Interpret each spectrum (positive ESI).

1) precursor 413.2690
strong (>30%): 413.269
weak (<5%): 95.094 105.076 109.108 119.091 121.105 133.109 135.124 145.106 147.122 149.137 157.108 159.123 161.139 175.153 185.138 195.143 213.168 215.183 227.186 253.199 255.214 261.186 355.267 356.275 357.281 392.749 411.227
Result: Likely formula C24H38O4 ([M+Na]+, ion C24H38NaO4+). It comes off at 5.8 min.

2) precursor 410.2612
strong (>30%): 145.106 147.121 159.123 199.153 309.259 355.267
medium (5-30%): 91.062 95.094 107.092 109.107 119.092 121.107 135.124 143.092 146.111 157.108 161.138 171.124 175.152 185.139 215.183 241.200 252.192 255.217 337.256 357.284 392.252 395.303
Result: Losses from the precursor: H2O to 392.252. It comes off at 5.9 min.

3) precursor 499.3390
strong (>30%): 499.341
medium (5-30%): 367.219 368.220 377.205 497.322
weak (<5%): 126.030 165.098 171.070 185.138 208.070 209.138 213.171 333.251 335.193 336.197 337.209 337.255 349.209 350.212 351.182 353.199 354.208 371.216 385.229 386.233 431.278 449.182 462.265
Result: Best ion formula, uncertain: C29H48NaO5+. A better scan would help confirm this. It comes off at 6.0 min.

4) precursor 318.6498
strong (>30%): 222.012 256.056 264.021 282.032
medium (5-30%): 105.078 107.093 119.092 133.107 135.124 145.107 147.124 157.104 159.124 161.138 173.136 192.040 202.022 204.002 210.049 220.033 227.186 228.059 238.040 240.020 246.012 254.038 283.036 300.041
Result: Unassigned. It comes off at 6.0 min.

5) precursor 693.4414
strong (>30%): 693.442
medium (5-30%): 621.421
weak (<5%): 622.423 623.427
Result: Likely formula C33H66O13 ([M+Na]+, ion C33H66NaO13+). This ion alone may not settle the call. (p = 0.87). It comes off at 6.0 min.

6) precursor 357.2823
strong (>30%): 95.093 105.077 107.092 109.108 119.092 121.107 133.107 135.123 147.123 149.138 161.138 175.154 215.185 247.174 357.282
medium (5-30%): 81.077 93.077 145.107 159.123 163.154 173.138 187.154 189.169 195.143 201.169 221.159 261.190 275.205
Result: Best ion formula, uncertain: C24H37O2+. A better scan would help confirm this. Some main peaks are unassigned, so the spectrum may be mixed. It comes off at 6.1 min.

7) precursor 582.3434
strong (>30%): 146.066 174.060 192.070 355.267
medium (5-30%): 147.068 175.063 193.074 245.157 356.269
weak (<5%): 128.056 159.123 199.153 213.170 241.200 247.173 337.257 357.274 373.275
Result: The ion is C34H48NO7+. A better scan would help confirm this. It comes off at 6.3 min.

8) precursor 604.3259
strong (>30%): 214.052 [C12H8NO3+] 413.270 604.327 [C34H47NNaO7+ precursor]
medium (5-30%): 215.054 355.267 [C24H35O2+] 414.272
weak (<5%): 146.065 174.060 192.070 232.062 357.281 431.279 447.246
Result: Best ion formula, uncertain: C34H47NNaO7+. (p = 0.64). It comes off at 6.3 min.
Possible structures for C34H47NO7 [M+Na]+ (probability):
  0.23 CC(CCC(=O)O)C1CCC2C3C(O)CC4CC(OC(=O)CC5C(=O)Nc6ccccc65)CCC4(C)C3CC(O)C12C (in silico)
  0.77 something else

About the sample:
Instrument: impact
Preparation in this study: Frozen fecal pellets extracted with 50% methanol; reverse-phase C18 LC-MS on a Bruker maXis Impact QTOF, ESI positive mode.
Method: LC-MS C18 positive ESI, maXis Impact
Run type: pooled QC
MassIVE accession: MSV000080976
